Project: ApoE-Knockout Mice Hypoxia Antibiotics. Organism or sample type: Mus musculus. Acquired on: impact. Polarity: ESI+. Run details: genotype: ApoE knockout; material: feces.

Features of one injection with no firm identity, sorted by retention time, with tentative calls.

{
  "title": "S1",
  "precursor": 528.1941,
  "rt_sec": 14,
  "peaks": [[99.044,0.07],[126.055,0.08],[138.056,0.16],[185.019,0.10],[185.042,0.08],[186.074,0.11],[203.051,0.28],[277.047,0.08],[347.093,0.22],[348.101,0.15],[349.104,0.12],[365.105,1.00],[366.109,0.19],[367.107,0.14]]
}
Fragments with one fitting formula: 138.056 C7H8NO2+.

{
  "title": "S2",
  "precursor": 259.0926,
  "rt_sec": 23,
  "peaks": [[64.051,0.08],[84.044,1.00,"C4H6NO+"],[86.095,0.15,"C5H12N+"],[102.053,0.43],[110.069,0.12],[112.027,0.12,"C4H4N2O2+•"],[112.050,0.61],[130.049,0.55,"C5H8NO3+"],[131.054,0.10],[148.060,0.09,"C5H10NO4+"],[152.995,0.09],[156.077,0.10],[215.147,0.13],[224.983,0.14]]
}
Best ion formula, uncertain: C10H15N2O6+. Likely class: Carboxylic acids and derivatives. Confidence 0.80.

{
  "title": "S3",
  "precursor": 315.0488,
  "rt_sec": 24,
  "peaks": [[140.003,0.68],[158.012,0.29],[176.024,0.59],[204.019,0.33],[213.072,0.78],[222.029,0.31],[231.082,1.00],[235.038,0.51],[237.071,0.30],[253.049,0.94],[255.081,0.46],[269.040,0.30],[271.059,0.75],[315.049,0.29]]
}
Best ion formula, uncertain: C16H11O7+. This scan alone may not settle the call. Much of the strong signal is not assigned to this ion.

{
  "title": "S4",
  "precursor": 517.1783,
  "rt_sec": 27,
  "peaks": [[126.055,0.20,"C6H8NO2+"],[130.049,0.67,"C5H8NO3+"],[138.055,0.31,"C7H8NO2+"],[144.065,0.22,"C6H10NO3+"],[148.059,0.61,"C5H10NO4+"],[167.033,0.19],[167.080,0.17,"C8H11N2O2+"],[189.124,0.23,"C8H17N2O3+"],[195.077,0.25,"C9H11N2O3+"],[204.085,0.17],[213.085,0.18,"C9H13N2O4+"],[241.082,1.00,"C10H13N2O5+"],[259.092,0.66,"C10H15N2O6+"],[270.144,0.19,"C12H20N3O4+"]]
}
Best ion formula, uncertain: C20H29N4O12+. Confidence 0.55.

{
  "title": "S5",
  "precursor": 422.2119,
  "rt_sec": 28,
  "peaks": [[84.044,0.24,"C4H6NO+"],[96.043,0.09],[118.087,0.11,"C5H12NO2+"],[126.055,0.50,"C6H8NO2+"],[127.040,0.08],[138.055,0.76,"C7H8NO2+"],[139.087,0.08,"C7H11N2O+"],[144.065,1.00,"C6H10NO3+"],[168.067,0.14,"C11H8N2+•"],[173.127,0.46,"C8H17N2O2+"],[186.076,0.30,"C8H12NO4+"],[204.087,0.19,"C8H14NO5+"],[219.131,0.17],[241.074,0.09]]
}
Ion C17H32N3O9+, likely [M+H]+ of C17H31N3O9; structure open. This scan alone may not settle the call. Confidence 0.85.
Structure candidates for C17H31N3O9 [M+H]+, most likely first: CC(=O)NC1C(OC(C)C(N)C(=O)NC(C(=O)O)C(C)C)OC(CO)C(O)C1O (in silico) (14%); something else (86%)

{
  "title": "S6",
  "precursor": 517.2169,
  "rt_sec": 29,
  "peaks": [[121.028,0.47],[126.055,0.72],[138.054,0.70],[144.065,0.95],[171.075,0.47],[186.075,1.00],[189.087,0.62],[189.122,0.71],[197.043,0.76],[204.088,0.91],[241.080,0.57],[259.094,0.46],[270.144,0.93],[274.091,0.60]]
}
Ranked ion formulas (unconfirmed): C26H33N2O9+, score 0.10. Fragments with one fitting formula: 144.065 C6H10NO3+.

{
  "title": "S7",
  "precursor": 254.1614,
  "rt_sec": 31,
  "peaks": [[98.060,0.09,"C5H8NO+"],[122.096,0.03],[125.071,0.20,"C6H9N2O+"],[154.074,0.03],[167.118,0.26,"C9H15N2O+ loss of C2H5N3O"],[168.121,0.04],[194.129,0.05,"C10H16N3O+ loss of CH4N2O"],[195.113,1.00,"C10H15N2O2+ loss of CH5N3"],[196.116,0.12],[254.160,0.04,"precursor"]]
}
[M+H]+ of C11H19N5O2; a weak lead is Verpacamide A, NC(N)=NCCCC1NC(=O)C2CCCN2C1=O or something close to it. Likely class: Carboxylic acids and derivatives. Confidence 0.68.
Structure candidates for C11H19N5O2 [M+H]+, most likely first: Verpacamide A, NC(N)=NCCCC1NC(=O)C2CCCN2C1=O (68%); something else (32%)

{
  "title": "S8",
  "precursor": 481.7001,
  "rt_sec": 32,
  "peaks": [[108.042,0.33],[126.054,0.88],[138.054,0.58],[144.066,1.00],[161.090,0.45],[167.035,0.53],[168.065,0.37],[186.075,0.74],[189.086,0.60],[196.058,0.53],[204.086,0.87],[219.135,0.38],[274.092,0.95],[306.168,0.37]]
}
Fragments with one fitting formula: 144.066 C6H10NO3+.

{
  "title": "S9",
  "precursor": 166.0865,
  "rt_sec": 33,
  "peaks": [[77.037,0.03],[91.054,0.12,"C7H7+ loss of C2H5NO2"],[92.049,0.05,"C6H6N+ loss of C3H6O2"],[93.069,0.07,"C7H9+ loss of C2H3NO2"],[94.068,0.03],[102.044,0.03],[103.054,1.00,"C8H7+ loss of CH5NO2"],[104.056,0.04],[107.052,0.03],[118.064,0.06,"C8H8N+ loss of CH4O2"],[119.069,0.05],[120.081,0.86,"C8H10N+ loss of CH2O2"],[121.084,0.13],[122.085,0.03]]
}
Tentatively Phenylalanine, NC(Cc1ccccc1)C(=O)O (C9H11NO2, [M+H]+). Confidence 0.66.
Structure candidates for C9H11NO2 [M+H]+, most likely first: Phenylalanine, NC(Cc1ccccc1)C(=O)O (66%); something else (34%)

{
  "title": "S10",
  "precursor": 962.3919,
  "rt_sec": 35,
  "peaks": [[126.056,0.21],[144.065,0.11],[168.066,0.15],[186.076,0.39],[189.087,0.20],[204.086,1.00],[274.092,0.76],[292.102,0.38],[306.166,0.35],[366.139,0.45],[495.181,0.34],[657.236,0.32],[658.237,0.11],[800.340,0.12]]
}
Mass differences fit C6H10O5 to 800.340. Fragments with one fitting formula: 144.065 C6H10NO3+, 126.056 C6H8NO2+.

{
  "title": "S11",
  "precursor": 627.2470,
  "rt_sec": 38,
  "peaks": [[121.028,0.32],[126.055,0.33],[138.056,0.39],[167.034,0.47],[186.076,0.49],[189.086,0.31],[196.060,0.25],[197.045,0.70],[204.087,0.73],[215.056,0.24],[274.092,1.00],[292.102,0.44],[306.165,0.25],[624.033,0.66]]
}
Fragments with one fitting formula: 138.056 C7H8NO2+.

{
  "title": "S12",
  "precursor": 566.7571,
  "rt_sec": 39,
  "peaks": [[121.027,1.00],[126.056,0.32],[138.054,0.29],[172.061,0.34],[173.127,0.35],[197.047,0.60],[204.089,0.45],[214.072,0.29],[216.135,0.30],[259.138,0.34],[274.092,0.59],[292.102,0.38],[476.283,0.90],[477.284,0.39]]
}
Fragments with one fitting formula: 126.056 C6H8NO2+.

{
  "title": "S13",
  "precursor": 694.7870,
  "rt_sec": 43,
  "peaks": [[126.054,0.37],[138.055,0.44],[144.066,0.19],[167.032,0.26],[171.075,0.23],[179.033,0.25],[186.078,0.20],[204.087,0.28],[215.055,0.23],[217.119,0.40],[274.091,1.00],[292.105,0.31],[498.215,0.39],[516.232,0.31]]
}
Fragments with one fitting formula: 144.066 C6H10NO3+, 138.055 C7H8NO2+.

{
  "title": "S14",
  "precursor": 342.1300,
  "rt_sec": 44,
  "peaks": [[84.044,0.18,"C4H6NO+"],[113.093,0.10],[116.071,1.00,"C5H10NO2+"],[155.084,0.12],[162.090,0.10,"C10H12NO+"],[181.061,0.77,"C8H9N2O3+"],[181.098,0.34,"C9H13N2O2+"],[182.047,0.10,"C11H6N2O+•"],[187.110,0.12],[196.061,0.26,"C9H10NO4+"],[197.061,0.14,"C13H9O2+"],[215.139,0.20],[227.102,0.10,"C10H15N2O4+"],[263.087,0.10,"C9H15N2O7+ loss of C5H5N"]]
}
Best ion formula, uncertain: C14H20N3O7+. This scan alone may not settle the call. Confidence 0.73.

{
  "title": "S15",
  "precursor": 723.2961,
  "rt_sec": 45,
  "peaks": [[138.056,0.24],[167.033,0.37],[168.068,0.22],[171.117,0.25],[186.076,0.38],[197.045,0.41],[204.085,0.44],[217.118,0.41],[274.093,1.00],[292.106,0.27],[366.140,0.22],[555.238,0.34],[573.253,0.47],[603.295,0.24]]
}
Fragments with one fitting formula: 171.117 C13H15+.

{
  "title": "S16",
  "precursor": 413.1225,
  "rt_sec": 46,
  "peaks": [[86.099,0.06],[97.029,0.16,"C5H5O2+"],[98.031,0.08],[120.011,0.06,"C3H6NO2S+"],[122.063,0.11,"C4H12NOS+"],[136.061,1.00],[142.081,0.06],[145.069,0.07,"C7H13OS+"],[162.022,0.27,"C5H8NO3S+"],[208.113,0.07],[216.028,0.08],[219.026,0.07],[220.041,0.06],[326.079,0.07,"C13H16N3O5S+ loss of C2H5N3O"]]
}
Ion C15H21N6O6S+, likely [M+H]+ of C15H20N6O6S; structure open. Likely class: 5'-deoxyribonucleosides. This scan alone may not settle the call. Confidence 0.83.
Structure candidates for C15H20N6O6S [M+H]+, most likely first: CC(=O)NC(CSCC1OC(n2cnc3c(N)ncnc32)C(O)C1O)C(=O)O (in silico) (16%); something else (84%)

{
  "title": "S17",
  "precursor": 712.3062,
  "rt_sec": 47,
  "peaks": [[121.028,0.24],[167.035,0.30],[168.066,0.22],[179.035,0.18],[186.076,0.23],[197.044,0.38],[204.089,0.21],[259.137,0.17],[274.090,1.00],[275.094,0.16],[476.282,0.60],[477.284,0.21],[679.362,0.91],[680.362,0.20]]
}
Fragments with one fitting formula: 168.066 C8H10NO3+.

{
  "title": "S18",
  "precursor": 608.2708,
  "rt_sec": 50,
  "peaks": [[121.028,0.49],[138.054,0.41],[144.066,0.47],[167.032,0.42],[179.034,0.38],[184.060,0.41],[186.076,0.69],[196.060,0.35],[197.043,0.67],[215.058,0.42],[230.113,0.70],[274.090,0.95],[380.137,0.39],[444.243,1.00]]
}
Fragments with one fitting formula: 144.066 C6H10NO3+.

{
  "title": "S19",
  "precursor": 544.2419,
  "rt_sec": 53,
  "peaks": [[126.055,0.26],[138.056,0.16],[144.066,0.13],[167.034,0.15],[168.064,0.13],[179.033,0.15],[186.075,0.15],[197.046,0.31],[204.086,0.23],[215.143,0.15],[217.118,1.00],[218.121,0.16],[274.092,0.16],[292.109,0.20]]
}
Fragments with one fitting formula: 144.066 C6H10NO3+.

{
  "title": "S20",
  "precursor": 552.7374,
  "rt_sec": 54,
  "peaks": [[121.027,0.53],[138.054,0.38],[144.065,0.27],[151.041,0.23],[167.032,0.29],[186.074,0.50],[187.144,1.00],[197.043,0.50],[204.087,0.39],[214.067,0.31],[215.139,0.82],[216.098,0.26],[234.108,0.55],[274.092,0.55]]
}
Fragments with one fitting formula: 144.065 C6H10NO3+.

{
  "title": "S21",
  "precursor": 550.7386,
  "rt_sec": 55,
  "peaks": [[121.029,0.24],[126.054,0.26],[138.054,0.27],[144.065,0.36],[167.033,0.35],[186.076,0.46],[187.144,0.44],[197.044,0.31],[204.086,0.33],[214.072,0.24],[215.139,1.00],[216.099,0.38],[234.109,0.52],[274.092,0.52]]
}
Fragments with one fitting formula: 144.065 C6H10NO3+.

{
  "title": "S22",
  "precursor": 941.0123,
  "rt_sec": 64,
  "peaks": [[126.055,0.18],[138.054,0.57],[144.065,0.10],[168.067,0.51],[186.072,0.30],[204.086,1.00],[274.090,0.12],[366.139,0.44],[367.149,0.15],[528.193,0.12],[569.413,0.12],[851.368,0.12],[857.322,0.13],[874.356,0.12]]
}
Fragments with one fitting formula: 144.065 C6H10NO3+, 126.055 C6H8NO2+.

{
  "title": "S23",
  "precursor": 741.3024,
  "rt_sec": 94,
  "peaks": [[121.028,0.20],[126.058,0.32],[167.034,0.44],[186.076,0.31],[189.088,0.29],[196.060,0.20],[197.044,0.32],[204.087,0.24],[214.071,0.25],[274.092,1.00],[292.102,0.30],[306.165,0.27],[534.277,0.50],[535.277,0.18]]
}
Not annotated.

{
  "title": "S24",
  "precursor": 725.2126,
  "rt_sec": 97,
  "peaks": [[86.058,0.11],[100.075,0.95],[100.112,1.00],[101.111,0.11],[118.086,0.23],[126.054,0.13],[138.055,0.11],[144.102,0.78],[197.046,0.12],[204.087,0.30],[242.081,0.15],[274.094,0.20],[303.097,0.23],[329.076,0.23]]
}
Fragments with one fitting formula: 118.086 C5H12NO2+, 100.112 C6H14N+.

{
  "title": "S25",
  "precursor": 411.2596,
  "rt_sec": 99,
  "peaks": [[114.038,0.04],[116.071,0.19,"C5H10NO2+"],[128.070,0.05,"C6H10NO2+"],[138.054,0.04],[144.068,0.05],[160.044,0.06],[171.114,0.04],[171.148,0.15,"C9H19N2O+"],[199.110,0.05],[203.104,0.08],[213.123,1.00,"C10H17N2O3+"],[214.128,0.11],[225.123,0.07,"C11H17N2O3+"],[231.096,0.09,"C9H15N2O5+"]]
}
[M+H]+ of C20H34N4O5; a weak lead is CC(C)C(N)C(=O)NC(C(=O)N1CCCC1C(=O)N1CCCC1C(=O)O)C(C)C or something close to it. Likely class: Polypeptides. Confidence 0.70.
Structure candidates for C20H34N4O5 [M+H]+, most likely first: CC(C)C(N)C(=O)NC(C(=O)N1CCCC1C(=O)N1CCCC1C(=O)O)C(C)C (70%); something else (30%)

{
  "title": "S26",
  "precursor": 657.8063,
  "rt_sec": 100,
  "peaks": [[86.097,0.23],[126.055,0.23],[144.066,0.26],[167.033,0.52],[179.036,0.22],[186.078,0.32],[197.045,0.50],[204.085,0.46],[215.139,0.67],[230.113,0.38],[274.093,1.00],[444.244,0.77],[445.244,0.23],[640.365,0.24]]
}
Fragments with one fitting formula: 144.066 C6H10NO3+, 126.055 C6H8NO2+, 86.097 C5H12N+.

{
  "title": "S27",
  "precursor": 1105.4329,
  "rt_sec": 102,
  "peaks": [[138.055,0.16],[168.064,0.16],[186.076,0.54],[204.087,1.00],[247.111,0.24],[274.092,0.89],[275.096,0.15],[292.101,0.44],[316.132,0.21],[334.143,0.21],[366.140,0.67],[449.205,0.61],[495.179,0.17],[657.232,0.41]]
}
No annotation.

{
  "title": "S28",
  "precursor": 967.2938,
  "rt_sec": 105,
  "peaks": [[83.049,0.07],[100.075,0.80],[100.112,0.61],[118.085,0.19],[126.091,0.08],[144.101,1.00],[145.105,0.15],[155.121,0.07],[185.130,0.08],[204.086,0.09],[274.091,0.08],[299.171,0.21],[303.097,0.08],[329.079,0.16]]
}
Fragments with one fitting formula: 118.085 C5H12NO2+, 100.112 C6H14N+.

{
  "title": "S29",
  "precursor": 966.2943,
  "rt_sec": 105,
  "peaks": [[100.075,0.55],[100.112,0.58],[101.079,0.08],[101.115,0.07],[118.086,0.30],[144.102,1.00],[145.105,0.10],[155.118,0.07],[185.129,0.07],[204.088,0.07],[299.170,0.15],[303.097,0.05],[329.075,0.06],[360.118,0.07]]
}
Fragments with one fitting formula: 144.102 C7H14NO2+, 118.086 C5H12NO2+, 100.112 C6H14N+.
